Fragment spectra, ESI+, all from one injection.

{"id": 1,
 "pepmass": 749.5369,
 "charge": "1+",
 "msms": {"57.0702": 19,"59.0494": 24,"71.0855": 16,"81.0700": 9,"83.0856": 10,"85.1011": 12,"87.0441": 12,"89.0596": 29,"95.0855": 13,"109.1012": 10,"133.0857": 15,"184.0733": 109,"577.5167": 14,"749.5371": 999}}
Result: By mass alone: 133.0857 C6H13O3+, 109.1012 C8H13+, 95.0855 C7H11+, 89.0596 C4H9O2+, 87.0441 C4H7O2+, 85.1011 C6H13+, 83.0856 C6H11+, 81.0700 C6H9+, 71.0855 C5H11+, 59.0494 C3H7O+, 57.0702 C4H9+. tR 8.6 min.

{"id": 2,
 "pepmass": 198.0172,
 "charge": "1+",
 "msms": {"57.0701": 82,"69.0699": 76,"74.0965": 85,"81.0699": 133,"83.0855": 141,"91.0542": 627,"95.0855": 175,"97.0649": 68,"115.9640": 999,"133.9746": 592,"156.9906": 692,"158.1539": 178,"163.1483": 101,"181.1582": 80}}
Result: Unknown. tR 8.7 min.

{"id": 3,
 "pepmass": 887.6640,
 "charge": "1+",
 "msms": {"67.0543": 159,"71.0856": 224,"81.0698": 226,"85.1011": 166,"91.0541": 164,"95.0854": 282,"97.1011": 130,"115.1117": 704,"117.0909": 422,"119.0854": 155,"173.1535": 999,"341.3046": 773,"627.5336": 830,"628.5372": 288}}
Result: Ion formula probably C46H95O15+. Another ion of the same compound would help confirm this. (p = 0.72). tR 8.6 min.
Fragment ions: 341.3046 C21H41O3+; 173.1535 C10H21O2+; 119.0854 C9H11+; 117.0909 C6H13O2+; 115.1117 C7H15O+; 97.1011 C7H13+; 95.0854 C7H11+; 91.0541 C7H7+; 85.1011 C6H13+; 81.0698 C6H9+; 71.0856 C5H11+; 67.0543 C5H7+

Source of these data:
MS platform: Q Exactive
Method: C18 positive ESI Q Exactive Plus
Run type: pooled QC
Title: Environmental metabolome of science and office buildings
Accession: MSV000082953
